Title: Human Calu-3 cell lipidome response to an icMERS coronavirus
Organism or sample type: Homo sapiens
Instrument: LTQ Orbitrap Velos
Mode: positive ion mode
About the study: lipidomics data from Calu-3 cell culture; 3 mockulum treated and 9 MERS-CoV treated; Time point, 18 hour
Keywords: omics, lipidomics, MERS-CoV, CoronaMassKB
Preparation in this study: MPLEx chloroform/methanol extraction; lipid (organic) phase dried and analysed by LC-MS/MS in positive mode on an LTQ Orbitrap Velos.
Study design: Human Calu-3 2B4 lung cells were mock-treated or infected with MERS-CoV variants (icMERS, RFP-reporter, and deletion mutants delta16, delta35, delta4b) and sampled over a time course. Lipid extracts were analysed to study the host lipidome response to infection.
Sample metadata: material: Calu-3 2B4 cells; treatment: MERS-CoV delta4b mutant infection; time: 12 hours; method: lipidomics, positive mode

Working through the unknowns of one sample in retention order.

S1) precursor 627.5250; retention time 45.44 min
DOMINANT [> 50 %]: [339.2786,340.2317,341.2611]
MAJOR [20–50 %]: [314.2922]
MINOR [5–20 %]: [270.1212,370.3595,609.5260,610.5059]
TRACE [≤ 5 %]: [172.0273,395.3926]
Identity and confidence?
Ion formula probably C41H69O4+. The selected precursor is its M+2 isotope peak.

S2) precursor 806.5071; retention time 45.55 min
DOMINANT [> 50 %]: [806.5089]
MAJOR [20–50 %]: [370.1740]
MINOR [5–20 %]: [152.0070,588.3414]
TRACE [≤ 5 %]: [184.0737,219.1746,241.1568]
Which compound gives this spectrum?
[M+Na]+ of C48H69N3O6; a weak lead is CC(C)Cc1cc(Cn2c(=O)n(Cc3cc(CC(C)C)c(O)c(C(C)(C)C)c3)c(=O)n(Cc3cc(CC(C)C)c(O)c(C(C)(C)C)c3)c2=O)cc(C(C)(C)C)c1O or something close to it.
Possible structures for C48H69N3O6 [M+Na]+ (probability): Irganox 3114, CC(C)(C)c1cc(Cn2c(=O)n(Cc3cc(C(C)(C)C)c(O)c(C(C)(C)C)c3)c(=O)n(Cc3cc(C(C)(C)C)c(O)c(C(C)(C)C)c3)c2=O)cc(C(C)(C)C)c1O (0.30); CC(C)Cc1cc(Cn2c(=O)n(Cc3cc(CC(C)C)c(O)c(C(C)(C)C)c3)c(=O)n(Cc3cc(CC(C)C)c(O)c(C(C)(C)C)c3)c2=O)cc(C(C)(C)C)c1O (0.03); none of these (0.67)
Peak formulas, by exact mass: 152.0070 C3H3N3NaO3+; 219.1746 C15H23O+; 241.1568 C15H22NaO+; 370.1740 C18H25N3NaO4+; 806.5089 precursor

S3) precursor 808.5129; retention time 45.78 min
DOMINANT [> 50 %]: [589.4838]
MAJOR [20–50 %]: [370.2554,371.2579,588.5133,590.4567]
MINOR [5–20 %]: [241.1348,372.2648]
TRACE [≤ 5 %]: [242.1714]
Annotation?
Ion formula probably C48H69N3NaO6+. The selected precursor is its M+2 isotope peak.
